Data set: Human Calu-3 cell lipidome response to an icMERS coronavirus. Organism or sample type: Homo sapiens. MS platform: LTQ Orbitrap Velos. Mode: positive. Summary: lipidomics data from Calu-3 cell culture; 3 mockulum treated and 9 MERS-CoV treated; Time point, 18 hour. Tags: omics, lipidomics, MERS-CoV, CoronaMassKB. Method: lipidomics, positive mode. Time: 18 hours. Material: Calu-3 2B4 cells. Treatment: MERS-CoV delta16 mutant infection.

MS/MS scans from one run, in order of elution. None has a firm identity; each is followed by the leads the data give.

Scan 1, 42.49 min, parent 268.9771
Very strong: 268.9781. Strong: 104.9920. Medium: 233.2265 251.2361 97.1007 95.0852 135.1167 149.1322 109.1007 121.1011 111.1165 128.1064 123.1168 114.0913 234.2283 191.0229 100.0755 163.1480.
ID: No confident match or formula.

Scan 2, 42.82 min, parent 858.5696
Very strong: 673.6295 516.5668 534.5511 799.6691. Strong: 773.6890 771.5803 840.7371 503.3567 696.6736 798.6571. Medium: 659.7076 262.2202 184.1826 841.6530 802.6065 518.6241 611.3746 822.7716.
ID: Ion formula probably C48H81N3O8P+. Another ion of the same compound would help confirm this.

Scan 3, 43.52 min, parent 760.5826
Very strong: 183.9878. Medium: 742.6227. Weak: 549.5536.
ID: Ion formula C42H83NO8P+; adduct and structure open. A better scan would help confirm this.

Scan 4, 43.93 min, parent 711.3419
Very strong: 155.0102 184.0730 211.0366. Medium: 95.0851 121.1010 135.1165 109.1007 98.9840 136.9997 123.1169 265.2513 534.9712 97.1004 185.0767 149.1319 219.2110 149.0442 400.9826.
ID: Low-mass fragments fit 149.1319 C11H17+, 135.1165 C10H15+, 123.1169 C9H15+, 121.1010 C9H13+, 109.1007 C8H13+, 97.1004 C7H13+, 95.0851 C7H11+.

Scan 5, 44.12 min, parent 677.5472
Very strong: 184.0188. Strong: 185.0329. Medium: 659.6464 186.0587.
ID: Likely inorganic or metal-containing ion. A better scan would help confirm this.

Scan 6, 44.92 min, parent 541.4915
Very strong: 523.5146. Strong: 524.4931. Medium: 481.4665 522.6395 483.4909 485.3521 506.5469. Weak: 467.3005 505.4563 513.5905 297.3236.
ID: Ion formula probably C32H65N2O4+. A better scan would help confirm this.

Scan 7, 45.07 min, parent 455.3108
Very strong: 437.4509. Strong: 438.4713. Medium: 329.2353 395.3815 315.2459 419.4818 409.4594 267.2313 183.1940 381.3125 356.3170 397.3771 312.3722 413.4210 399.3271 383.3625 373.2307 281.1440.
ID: Ion formula probably C27H44NaO4+. Another ion of the same compound would help confirm this.

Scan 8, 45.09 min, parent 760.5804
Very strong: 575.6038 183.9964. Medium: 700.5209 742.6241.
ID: Ion formula probably C42H83NO8P+. A better scan would help confirm this.

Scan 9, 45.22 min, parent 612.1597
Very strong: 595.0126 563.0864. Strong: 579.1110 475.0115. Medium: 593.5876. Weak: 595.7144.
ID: Likely siloxane background ion. A better scan would help confirm this.

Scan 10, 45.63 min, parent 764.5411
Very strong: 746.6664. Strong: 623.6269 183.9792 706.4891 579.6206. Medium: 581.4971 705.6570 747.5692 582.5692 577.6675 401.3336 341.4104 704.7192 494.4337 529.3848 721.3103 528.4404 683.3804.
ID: Ion formula probably C40H79NO10P+. Some main peaks are unassigned, so the spectrum may be mixed.

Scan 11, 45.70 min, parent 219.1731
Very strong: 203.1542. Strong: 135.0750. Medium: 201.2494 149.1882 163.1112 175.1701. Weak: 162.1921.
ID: Ion formula probably C15H23O+. Some main peaks are unassigned, so the spectrum may be mixed.

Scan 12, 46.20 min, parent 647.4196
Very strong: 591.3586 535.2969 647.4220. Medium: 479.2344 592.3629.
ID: Tentative formulas, best first: C30H63O14+ 0.38. Neutral losses: C4H8 to 591.3586.

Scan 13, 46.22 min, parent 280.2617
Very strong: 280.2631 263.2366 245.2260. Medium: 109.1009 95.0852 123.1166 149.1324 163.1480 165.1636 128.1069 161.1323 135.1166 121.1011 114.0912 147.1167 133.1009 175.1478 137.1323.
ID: Probably FA 18:2 amide, C18H33NO, as [M+H]+.
Peaks: m/z 95.0852 C7H11+; m/z 109.1009 C8H13+; m/z 114.0912 C6H12NO+; m/z 121.1011 C9H13+; m/z 123.1166 C9H15+; m/z 128.1069 C7H14NO+; m/z 133.1009 C10H13+; m/z 135.1166 C10H15+; m/z 137.1323 C10H17+; m/z 147.1167 C11H15+; m/z 149.1324 C11H17+; m/z 163.1480 C12H19+; m/z 165.1636 C12H21+; m/z 245.2260 C18H29+ loss of H2O + NH3; m/z 263.2366 C18H31O+ loss of NH3; m/z 280.2631 C18H34NO+ (precursor)

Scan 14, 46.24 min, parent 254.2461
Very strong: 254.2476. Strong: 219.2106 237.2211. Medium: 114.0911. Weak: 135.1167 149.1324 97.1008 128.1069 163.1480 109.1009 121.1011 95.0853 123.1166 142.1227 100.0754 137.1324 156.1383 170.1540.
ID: Tentatively the lipid FA 16:1 amide (C16H31NO, [M+H]+).
Peaks: m/z 95.0853 C7H11+; m/z 97.1008 C7H13+; m/z 100.0754 C5H10NO+; m/z 109.1009 C8H13+; m/z 114.0911 C6H12NO+; m/z 121.1011 C9H13+; m/z 123.1166 C9H15+; m/z 128.1069 C7H14NO+; m/z 135.1167 C10H15+; m/z 137.1324 C10H17+; m/z 142.1227 C8H16NO+; m/z 156.1383 C9H18NO+ loss of C7H14; m/z 170.1540 C10H20NO+ loss of C6H12; m/z 219.2106 C16H27+ loss of H2O + NH3; m/z 237.2211 C16H29O+ loss of NH3; m/z 254.2476 C16H32NO+ (precursor)

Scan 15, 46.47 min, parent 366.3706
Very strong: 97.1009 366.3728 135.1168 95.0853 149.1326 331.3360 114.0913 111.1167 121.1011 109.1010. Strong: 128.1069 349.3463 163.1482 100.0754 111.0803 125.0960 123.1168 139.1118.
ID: Tentatively the lipid FA 24:1 amide (C24H47NO, [M+H]+).
Peaks: m/z 95.0853 C7H11+; m/z 97.1009 C7H13+; m/z 100.0754 C5H10NO+; m/z 109.1010 C8H13+; m/z 111.0803 C7H11O+; m/z 111.1167 C8H15+; m/z 114.0913 C6H12NO+; m/z 121.1011 C9H13+; m/z 123.1168 C9H15+; m/z 125.0960 C8H13O+; m/z 128.1069 C7H14NO+; m/z 135.1168 C10H15+; m/z 139.1118 C9H15O+; m/z 149.1326 C11H17+; m/z 163.1482 C12H19+; m/z 331.3360 C24H43+ loss of H2O + NH3; m/z 349.3463 C24H45O+ loss of NH3; m/z 366.3728 C24H48NO+ (precursor)

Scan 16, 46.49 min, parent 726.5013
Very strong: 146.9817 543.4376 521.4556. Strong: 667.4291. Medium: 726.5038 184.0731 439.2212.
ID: C38H74NNaO8P+; most likely C38H74NO8P as [M+Na]+. No structure assigned. Likely class: Glycerophospholipids.
Peaks: m/z 146.9817 C2H5NaO4P+; m/z 439.2212 C21H37NaO6P+; m/z 543.4376 C33H60NaO4+; m/z 667.4291 C35H65NaO8P+ loss of C3H9N; m/z 726.5038 C38H74NNaO8P+ (precursor)

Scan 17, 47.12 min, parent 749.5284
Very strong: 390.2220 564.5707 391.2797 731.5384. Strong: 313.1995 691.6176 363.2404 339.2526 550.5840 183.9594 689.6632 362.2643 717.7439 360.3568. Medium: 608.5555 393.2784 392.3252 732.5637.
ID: Ion formula probably C40H78O10P+. A better scan would help confirm this.

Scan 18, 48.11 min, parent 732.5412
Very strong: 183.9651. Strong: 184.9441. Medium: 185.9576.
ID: Ion formula probably C40H77NO8P+. What was isolated is the M+2 isotope of that ion.

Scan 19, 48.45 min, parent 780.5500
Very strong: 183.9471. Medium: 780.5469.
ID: Ion formula probably C44H79NO8P+. Some main peaks are unassigned, so the spectrum may be mixed.

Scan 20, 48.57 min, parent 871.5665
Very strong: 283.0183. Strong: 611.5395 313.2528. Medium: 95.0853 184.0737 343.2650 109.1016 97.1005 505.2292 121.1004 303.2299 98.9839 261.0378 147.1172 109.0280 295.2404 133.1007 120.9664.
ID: Ion formula probably C47H84O12P+.

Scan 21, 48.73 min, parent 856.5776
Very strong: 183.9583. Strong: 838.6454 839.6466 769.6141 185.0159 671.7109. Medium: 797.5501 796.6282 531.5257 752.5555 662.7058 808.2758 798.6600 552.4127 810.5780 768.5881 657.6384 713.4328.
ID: Ion formula probably C43H85NO13P+. What was isolated is the M+2 isotope of that ion.

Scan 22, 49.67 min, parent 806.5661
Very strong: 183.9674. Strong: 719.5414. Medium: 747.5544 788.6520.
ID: Ion formula probably C46H81NO8P+. A better scan would help confirm this. Some main peaks are unassigned, so the spectrum may be mixed.

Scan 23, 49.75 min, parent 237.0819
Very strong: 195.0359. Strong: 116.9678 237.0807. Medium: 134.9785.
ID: Probably not a sample metabolite as such: calcium adduct ion, CaC8H21O3S+.

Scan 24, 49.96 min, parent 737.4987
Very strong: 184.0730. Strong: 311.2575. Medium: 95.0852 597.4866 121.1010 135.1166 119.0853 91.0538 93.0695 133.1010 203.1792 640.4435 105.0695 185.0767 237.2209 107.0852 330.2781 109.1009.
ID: Low-mass fragments fit 135.1166 C10H15+, 133.1010 C10H13+, 121.1010 C9H13+, 119.0853 C9H11+, 109.1009 C8H13+, 107.0852 C8H11+, 105.0695 C8H9+, 95.0852 C7H11+, 93.0695 C7H9+, 91.0538 C7H7+.

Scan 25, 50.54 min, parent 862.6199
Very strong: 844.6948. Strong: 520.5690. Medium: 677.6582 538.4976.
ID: Ion formula C46H88NO13+; adduct and structure open. A better scan would help confirm this. Some main peaks are unassigned, so the spectrum may be mixed.
